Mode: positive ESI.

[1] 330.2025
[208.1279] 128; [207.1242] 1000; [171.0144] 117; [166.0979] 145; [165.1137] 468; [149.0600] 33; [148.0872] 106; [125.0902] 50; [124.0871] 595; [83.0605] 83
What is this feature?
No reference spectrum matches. Tentative formulas, best first: C15H28N3O5+ (91% of fragment height). It comes off at 5.3 min.

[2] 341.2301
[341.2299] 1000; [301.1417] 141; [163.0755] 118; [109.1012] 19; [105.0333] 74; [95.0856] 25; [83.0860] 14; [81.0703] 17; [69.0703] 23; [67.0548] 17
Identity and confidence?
Composition C17H34NaO5+; not identified further. This ion alone may not settle the call. It comes off at 5.4 min.

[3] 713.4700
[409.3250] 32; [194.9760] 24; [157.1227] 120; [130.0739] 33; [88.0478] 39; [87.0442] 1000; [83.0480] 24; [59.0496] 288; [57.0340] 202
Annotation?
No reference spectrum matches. Formula: undetermined. Fragments with one fitting formula: 87.0442 C4H7O2+, 59.0496 C3H7O+, 57.0340 C3H5O+. It comes off at 5.4 min.

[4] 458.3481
[441.3205] 237 (C25H45O6+ (loss of NH3)); [315.1804] 808 (C16H27O6+ (loss of C9H21N)); [165.0910] 437 (C10H13O2+); [133.0860] 771; [121.0649] 642 (C8H9O+); [119.0857] 269 (C9H11+); [89.0599] 1000; [85.1014] 310 (C6H13+); [71.0859] 514 (C5H11+); [57.0704] 237 (C4H9+)
Best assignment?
Tentatively CCCCCCCCCc1ccc(OCCOCCOCCOCCOCCO)cc1 or a related isomer (C25H44O6, [M+NH4]+). Likely class: Benzene and substituted derivatives. Confidence 0.51. It comes off at 5.4 min.
Chance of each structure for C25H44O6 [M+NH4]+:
- CCCCCCC(C)(C)c1ccc(OCCOCCOCCOCCOCCO)cc1, p=0.28
- CCCCCCCCCc1ccc(OCCOCCOCCOCCOCCO)cc1, p=0.14
- not listed, p=0.58

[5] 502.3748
[359.2065] 313 (C18H31O7+ (loss of C9H21N)); [291.2310] 271; [177.1124] 208; [165.0906] 362 (C10H13O2+); [133.0860] 704; [121.0648] 494 (C8H9O+); [89.0598] 1000; [85.1014] 216 (C6H13+); [71.0859] 424 (C5H11+); [57.0703] 197 (C4H9+)
Which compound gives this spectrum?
Tentatively CCCCCCCCCc1ccc(OCCOCCOCCOCCOCCOCCO)cc1 or a related isomer (C27H48O7, [M+NH4]+). Likely class: Benzene and substituted derivatives. Confidence 0.51. It comes off at 5.4 min.
Chance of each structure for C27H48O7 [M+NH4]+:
- CCCCCCC(C)(C)c1ccc(OCCOCCOCCOCCOCCOCCO)cc1, p=0.21
- CCCCCCCCCc1ccc(OCCOCCOCCOCCOCCOCCO)cc1, p=0.14
- not listed, p=0.65

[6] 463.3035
[463.3030] 1000 (C25H44NaO6+ (precursor)); [331.9071] 29; [300.0589] 28; [209.0833] 28 (C11H13O4+); [98.9843] 271; [89.0597] 56; [85.1018] 30 (C6H13+); [71.0859] 117 (C5H11+); [59.0497] 130 (C3H7O+); [57.0704] 118 (C4H9+)
Best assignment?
Tentatively CCCCCCCCCc1ccc(OCCOCCOCCOCCOCCO)cc1 or a related isomer (C25H44O6, [M+Na]+). This ion alone may not settle the call. Confidence 0.51. It comes off at 5.4 min.

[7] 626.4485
[157.1225] 426 (C9H17O2+); [115.0754] 93 (C6H11O2+); [101.0961] 53 (C6H13O+); [99.0806] 218 (C6H11O+); [89.0599] 27; [87.0442] 213 (C4H7O2+); [81.0701] 58 (C6H9+); [59.0497] 242 (C3H7O+); [58.0374] 30; [57.0340] 1000 (C3H5O+)
Best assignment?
Likely formula C31H60O11 ([M+NH4]+, ion C31H64NO11+). Confidence 0.87. It comes off at 5.4 min.

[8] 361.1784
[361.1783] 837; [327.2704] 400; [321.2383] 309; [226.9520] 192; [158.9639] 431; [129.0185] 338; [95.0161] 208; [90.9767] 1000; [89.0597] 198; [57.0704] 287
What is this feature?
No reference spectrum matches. Formula: undetermined. Fragments with one fitting formula: 89.0597 C4H9O2+, 57.0704 C4H9+. Commonly read as 89.0597 (polyethylene glycol unit), though other structures fit. It comes off at 5.4 min.

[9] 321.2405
[321.2401] 963 (C18H34NaO3+ (precursor)); [299.0605] 96; [151.0967] 884; [133.0855] 78; [109.1016] 142 (C8H13+); [95.0856] 68 (C7H11+); [89.0598] 1000; [85.1012] 231 (C6H13+); [71.0858] 231 (C5H11+); [57.0704] 340 (C4H9+)
Which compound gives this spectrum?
Likely formula C18H34O3 ([M+Na]+, ion C18H34NaO3+). This ion alone may not settle the call. Confidence 0.75. It comes off at 5.4 min.

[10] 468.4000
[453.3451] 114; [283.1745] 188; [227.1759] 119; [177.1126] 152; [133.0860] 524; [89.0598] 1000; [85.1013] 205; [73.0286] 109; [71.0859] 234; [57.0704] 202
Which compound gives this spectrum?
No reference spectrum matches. Formula: undetermined. Fragments with one fitting formula: 89.0598 C4H9O2+, 85.1013 C6H13+, 73.0286 C3H5O2+, 71.0859 C5H11+, 57.0704 C4H9+. Commonly read as 89.0598 (polyethylene glycol unit), though other structures fit. It comes off at 5.4 min.

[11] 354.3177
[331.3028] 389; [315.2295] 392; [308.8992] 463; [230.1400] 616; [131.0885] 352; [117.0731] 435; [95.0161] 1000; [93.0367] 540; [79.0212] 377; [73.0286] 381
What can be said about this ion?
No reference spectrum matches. Formula: undetermined. Fragments with one fitting formula: 73.0286 C3H5O2+. It comes off at 5.4 min.

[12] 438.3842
[421.3541] 214 (C23H49O6+ (loss of NH3)); [239.1489] 488 (C10H23O6+ (loss of C13H29N)); [177.1125] 121; [133.0861] 596; [89.0598] 1000; [87.0442] 637 (C4H7O2+); [85.1014] 283 (C6H13+); [71.0859] 479 (C5H11+); [59.0497] 123 (C3H7O+); [57.0705] 441 (C4H9+)
What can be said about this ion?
Likely formula C23H48O6 ([M+NH4]+, ion C23H52NO6+). Likely class: Organooxygen compounds. This scan alone may not settle the call. Confidence 0.84. It comes off at 5.4 min.
Chance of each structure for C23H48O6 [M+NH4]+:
- 2-[2-[2-[2-(2-tridecoxyethoxy)ethoxy]ethoxy]ethoxy]ethanol, CCCCCCCCCCCCCOCCOCCOCCOCCOCCO, p=0.29
- not listed, p=0.71

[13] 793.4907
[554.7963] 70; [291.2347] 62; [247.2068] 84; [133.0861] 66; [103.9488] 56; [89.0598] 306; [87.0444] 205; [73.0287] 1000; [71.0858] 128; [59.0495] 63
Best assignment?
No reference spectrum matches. Formula: undetermined. Fragments with one fitting formula: 89.0598 C4H9O2+, 87.0444 C4H7O2+, 73.0287 C3H5O2+, 71.0858 C5H11+, 59.0495 C3H7O+. Commonly read as 89.0598 (polyethylene glycol unit), though other structures fit. It comes off at 5.4 min.

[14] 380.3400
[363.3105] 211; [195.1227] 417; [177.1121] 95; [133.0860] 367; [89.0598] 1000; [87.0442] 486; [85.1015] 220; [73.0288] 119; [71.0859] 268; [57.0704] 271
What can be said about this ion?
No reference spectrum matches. Formula: undetermined. Precursor loses NH3 to 363.3105. Fragments with one fitting formula: 89.0598 C4H9O2+, 87.0442 C4H7O2+, 85.1015 C6H13+, 73.0288 C3H5O2+, 71.0859 C5H11+, 57.0704 C4H9+. Commonly read as 89.0598 (polyethylene glycol unit), though other structures fit. It comes off at 5.4 min.

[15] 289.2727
[250.1607] 106; [249.1574] 1000; [171.1383] 116; [166.0978] 390; [124.0872] 289; [107.0704] 217 (C4H11O3+ (loss of C13H26)); [89.0598] 187; [85.1014] 353 (C6H13+); [71.0859] 569 (C5H11+); [57.0704] 745 (C4H9+)
Annotation?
Tentative composition C17H37O3+. This ion alone may not settle the call. Confidence 0.80. It comes off at 5.4 min.

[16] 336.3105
[319.2829] 151 (C18H39O4+ (loss of NH3)); [151.0968] 799 (C6H15O4+ (loss of C12H27N)); [133.0860] 302; [107.0703] 89 (C4H11O3+); [95.0856] 86 (C7H11+); [89.0598] 1000; [85.1014] 301 (C6H13+); [73.0288] 339 (C3H5O2+); [71.0859] 424 (C5H11+); [57.0705] 410 (C4H9+)
Identity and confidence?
Likely Triethylene Glycol Monododecyl Ether, CCCCCCCCCCCCOCCOCCOCCO or a close isomer (C18H38O4, [M+NH4]+). Likely class: Organooxygen compounds. Confidence 0.77. It comes off at 5.5 min.
Chance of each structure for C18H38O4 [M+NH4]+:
- Triethylene Glycol Monododecyl Ether, CCCCCCCCCCCCOCCOCCOCCO, p=0.77
- 2-[2-[2-(10-methylundecoxy)ethoxy]ethoxy]ethanol, CC(C)CCCCCCCCCOCCOCCOCCO, p=0.03
- not listed, p=0.20

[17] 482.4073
[465.3778] 107 (C25H53O7+ (loss of NH3)); [447.3472] 63; [283.1750] 337 (C12H27O7+ (loss of C13H29N)); [177.1124] 189; [133.0860] 610; [89.0599] 1000; [85.1014] 195 (C6H13+); [73.0287] 85 (C3H5O2+); [71.0859] 325 (C5H11+); [57.0704] 282 (C4H9+)
Best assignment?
Likely formula C25H52O7 ([M+NH4]+, ion C25H56NO7+). Likely class: Organooxygen compounds. Confidence 0.86. It comes off at 5.5 min.
Chance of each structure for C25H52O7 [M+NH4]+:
- CCCCCCCCCCCCCOCCOCCOCCOCCOCCOCCO, p=0.28
- CCCCCCCCCCCC(C)OCCOCCOCCOCCOCCOCCO (in silico), p=0.06
- not listed, p=0.66

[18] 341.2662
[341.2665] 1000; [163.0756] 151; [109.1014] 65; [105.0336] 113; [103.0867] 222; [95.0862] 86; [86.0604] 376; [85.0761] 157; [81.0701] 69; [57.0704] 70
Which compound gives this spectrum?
Composition C18H38NaO4+; not identified further. This ion alone may not settle the call. It comes off at 5.5 min.

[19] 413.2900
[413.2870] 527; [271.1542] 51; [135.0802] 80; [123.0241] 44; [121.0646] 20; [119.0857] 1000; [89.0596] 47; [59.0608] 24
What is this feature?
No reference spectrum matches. Tentative formulas, best first: C23H41O6+ (81% of fragment height). It comes off at 5.5 min.

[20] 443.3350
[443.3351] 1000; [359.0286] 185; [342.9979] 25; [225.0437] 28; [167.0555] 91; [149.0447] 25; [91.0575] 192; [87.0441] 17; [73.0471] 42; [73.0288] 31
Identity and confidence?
Likely siloxane background ion. Confidence 0.95. It comes off at 5.5 min.

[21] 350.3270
[333.2999] 66 (C19H41O4+ (loss of NH3)); [152.1001] 81; [151.0967] 1000 (C6H15O4+ (loss of C13H29N)); [133.0861] 167; [107.0704] 65 (C4H11O3+); [89.0599] 857; [85.1014] 217 (C6H13+); [73.0287] 46 (C3H5O2+); [71.0859] 327 (C5H11+); [57.0704] 315 (C4H9+)
What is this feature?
Tentatively 2-[2-(2-tridecoxyethoxy)ethoxy]ethanol, CCCCCCCCCCCCCOCCOCCOCCO or a related isomer (C19H40O4, [M+NH4]+). Confidence 0.59. It comes off at 5.5 min.
Chance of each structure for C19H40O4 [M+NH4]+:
- 2-[2-(2-tridecoxyethoxy)ethoxy]ethanol, CCCCCCCCCCCCCOCCOCCOCCO, p=0.59
- 2-[2-[2-(11-methyldodecoxy)ethoxy]ethoxy]ethanol, CC(C)CCCCCCCCCCOCCOCCOCCO, p=0.07
- not listed, p=0.34

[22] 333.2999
[152.1003] 42; [151.0967] 528 (C6H15O4+ (loss of C13H26)); [133.0860] 137; [107.0704] 73 (C4H11O3+); [90.0631] 54; [89.0599] 1000; [85.1014] 213 (C6H13+); [72.0893] 32; [71.0859] 382 (C5H11+); [57.0704] 376 (C4H9+)
Best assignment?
Tentatively 2-[2-(2-tridecoxyethoxy)ethoxy]ethanol, CCCCCCCCCCCCCOCCOCCOCCO or a related isomer (C19H40O4, [M+H]+). Likely class: Organooxygen compounds. Confidence 0.65. It comes off at 5.5 min.
Chance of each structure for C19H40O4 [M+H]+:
- 2-[2-(2-tridecoxyethoxy)ethoxy]ethanol, CCCCCCCCCCCCCOCCOCCOCCO, p=0.65
- 2-[2-[2-(11-methyldodecoxy)ethoxy]ethoxy]ethanol, CC(C)CCCCCCCCCCOCCOCCOCCO, p=0.04
- not listed, p=0.31

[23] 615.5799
[615.5801] 1000 (C38H76N2NaO2+ (precursor)); [177.1127] 12; [133.0858] 35; [117.0908] 8 (C6H13O2+); [115.0753] 8 (C6H11O2+); [89.0598] 62; [88.0476] 22; [87.0442] 115 (C4H7O2+); [64.9779] 9; [59.0497] 74 (C3H7O+)
Which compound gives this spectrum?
Likely CCCCCCCCCCCCCCCCCC(=O)NCCNC(=O)CCCCCCCCCCCCCCCCC or a close isomer (C38H76N2O2, [M+Na]+). Likely class: Fatty Acyls. This ion alone may not settle the call. Confidence 0.71. It comes off at 5.5 min.

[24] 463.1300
[300.0605] 256; [299.0615] 1000; [225.0432] 562; [223.0640] 742; [167.0557] 229; [98.9844] 499; [91.0575] 283 (C4H11S+); [87.0442] 550 (C4H7O2+); [71.0859] 296 (C5H11+); [57.0704] 305 (C4H9+)
What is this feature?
Tentative composition C23H22F3N2O3S+. Confidence 0.83. It comes off at 5.5 min.

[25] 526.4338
[327.2020] 253 (C14H31O8+ (loss of C13H29N)); [177.1125] 112; [133.0859] 729; [101.0708] 142; [89.0599] 1000; [87.0443] 168 (C4H7O2+); [85.1015] 128 (C6H13+); [73.0287] 97 (C3H5O2+); [71.0859] 197 (C5H11+); [57.0705] 191 (C4H9+)
Best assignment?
Tentatively CCCCCCCCCCCCCOCCOCCOCCOCCOCCOCCOCCO or a related isomer (C27H56O8, [M+NH4]+). Likely class: Organooxygen compounds. Confidence 0.69. It comes off at 5.5 min.
Chance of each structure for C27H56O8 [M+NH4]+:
- CCCCCCCCCCCCCOCCOCCOCCOCCOCCOCCOCCO, p=0.69
- CC(C)CCCCCCCCCCOCCOCCOCCOCCOCCOCCOCCO, p=0.04
- not listed, p=0.27

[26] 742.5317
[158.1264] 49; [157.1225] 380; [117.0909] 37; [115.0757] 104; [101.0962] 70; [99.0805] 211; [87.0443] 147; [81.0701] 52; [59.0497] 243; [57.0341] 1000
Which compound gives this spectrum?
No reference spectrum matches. Formula: undetermined. Fragments with one fitting formula: 87.0443 C4H7O2+, 59.0497 C3H7O+, 57.0341 C3H5O+. It comes off at 5.5 min.

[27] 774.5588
[205.1069] 61 (C9H17O5+); [177.1123] 56 (C8H17O4+); [133.0860] 182 (C6H13O3+); [89.0599] 340 (C4H9O2+); [87.0441] 54 (C4H7O2+); [85.1014] 132 (C6H13+); [73.0652] 53 (C4H9O+); [73.0287] 1000 (C3H5O2+); [71.0859] 217 (C5H11+); [57.0704] 190 (C4H9+)
Identity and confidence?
Tentative composition C38H80NO14+. Confidence 0.54. It comes off at 5.5 min.
Chance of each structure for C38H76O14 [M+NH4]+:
- CCCCCCCCCCCCCOCCOCCOCCOCCOCCOCCOCCOCCOCCOCCOCCOCCOC=O (in silico), p=0.08
- CCCCCCCCCCCCCOCCOCCOCCOCCOCCOCCOCCOCCOCCOCCOCCOCCC(=O)O, p=0.04
- not listed, p=0.88

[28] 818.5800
[205.1065] 37; [133.0860] 195 (C6H13O3+); [117.0910] 38; [89.0598] 323 (C4H9O2+); [87.0442] 97 (C4H7O2+); [85.1012] 128 (C6H13+); [73.0288] 1000 (C3H5O2+); [71.0860] 189 (C5H11+); [59.0497] 59 (C3H7O+); [57.0704] 206 (C4H9+)
Best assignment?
Tentative composition C40H84NO15+. Confidence 0.69. It comes off at 5.5 min.
Chance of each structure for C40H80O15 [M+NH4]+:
- CCCCCCCCCCCCOCCOCCOCCOCCOCCOCCOCCOCCOCCOCCOCCOCCOCCC(=O)OC, p=0.06
- CCCCCCCCCCCCCOCCOCCOCCOCCOCCOCCOCCOCCOCCOCCOCCOCCOCCC(=O)O, p=0.04
- not listed, p=0.90

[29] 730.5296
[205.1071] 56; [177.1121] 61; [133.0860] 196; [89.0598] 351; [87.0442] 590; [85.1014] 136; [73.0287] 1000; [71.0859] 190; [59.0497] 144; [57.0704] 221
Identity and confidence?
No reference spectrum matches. Formula: undetermined. Fragments with one fitting formula: 89.0598 C4H9O2+, 87.0442 C4H7O2+, 85.1014 C6H13+, 73.0287 C3H5O2+, 71.0859 C5H11+, 59.0497 C3H7O+, 57.0704 C4H9+. Commonly read as 89.0598 (polyethylene glycol unit), though other structures fit. It comes off at 5.6 min.

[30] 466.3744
[421.3522] 273 (C23H49O6+ (loss of CH3NO)); [239.1490] 632 (C10H23O6+); [177.1121] 135; [133.0861] 721; [89.0599] 1000; [87.0441] 131 (C4H7O2+); [85.1014] 404 (C6H13+); [73.0288] 695 (C3H5O2+); [71.0859] 622 (C5H11+); [57.0705] 592 (C4H9+)
Which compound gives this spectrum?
Tentative composition C24H52NO7+. The call may need more than this one scan. Confidence 0.51. It comes off at 5.6 min.

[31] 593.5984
[593.5991] 47 (C38H77N2O2+ (precursor)); [328.3401] 51; [327.3369] 220 (C20H43N2O+); [311.3131] 234; [310.3092] 1000 (C20H40NO+); [309.3260] 318 (C20H41N2+)
Identity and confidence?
Tentatively CCCCCCCCCCCCCCCCCC(=O)NCCNC(=O)CCCCCCCCCCCCCCCCC or a related isomer (C38H76N2O2, [M+H]+). Confidence 0.52. It comes off at 5.6 min.
Chance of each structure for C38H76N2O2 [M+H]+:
- CCCCCCCCCCCCCCCCCC(=O)NCCNC(=O)CCCCCCCCCCCCCCCCC, p=0.44
- not listed, p=0.56

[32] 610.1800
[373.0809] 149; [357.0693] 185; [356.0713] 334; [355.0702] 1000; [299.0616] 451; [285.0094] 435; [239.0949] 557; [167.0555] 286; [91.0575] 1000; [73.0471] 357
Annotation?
Likely siloxane background ion. Confidence 0.95. It comes off at 5.6 min.

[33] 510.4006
[465.3787] 92 (C25H53O7+ (loss of CH3NO)); [283.1748] 420 (C12H27O7+); [177.1123] 206 (C8H17O4+); [133.0860] 643 (C6H13O3+); [89.0599] 1000 (C4H9O2+); [87.0442] 143 (C4H7O2+); [85.1014] 240 (C6H13+); [73.0288] 811 (C3H5O2+); [71.0859] 375 (C5H11+); [57.0704] 358 (C4H9+)
Best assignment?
Likely formula C26H52O8 ([M+NH4]+, ion C26H56NO8+). Confidence 0.89. It comes off at 5.6 min.
Chance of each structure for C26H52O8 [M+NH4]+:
- CCCCCCCCCCCCCC(=O)OCCOCCOCCOCCOCCOCCO, p=0.30
- not listed, p=0.70

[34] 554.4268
[554.4285] 71 (C28H60NO9+ (precursor)); [327.2014] 229 (C14H31O8+); [177.1123] 171 (C8H17O4+); [133.0860] 634 (C6H13O3+); [89.0599] 967 (C4H9O2+); [87.0442] 314 (C4H7O2+); [85.1014] 217 (C6H13+); [73.0288] 1000 (C3H5O2+); [71.0859] 345 (C5H11+); [57.0704] 349 (C4H9+)
Identity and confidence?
Likely formula C28H56O9 ([M+NH4]+, ion C28H60NO9+). This scan alone may not settle the call. Confidence 0.75. It comes off at 5.6 min.
Chance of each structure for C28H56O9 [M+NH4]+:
- CCCCCCCCCCCCCC(=O)OCCOCCOCCOCCOCCOCCOCCO, p=0.05
- CCCCCCCCCCCCOCCOCCOCCOCCOCCOCCOCCC(=O)OC, p=0.05
- not listed, p=0.90

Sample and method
Mass spectrometer: Q Exactive
Study design: Data set from a Q Exactive LC-MS/MS study of a cyclic peptide natural product, 94NPD2, which is similar to veraguamides. The runs include the sample, related fraction, blanks and a standard mix; no comparison between biological conditions is designed.
Method: Q Exactive, Vanquish, DDA, positive mode
Run type: blank
Study: cyclic peptide 94NPD2 - positive mode
Tags: gnps
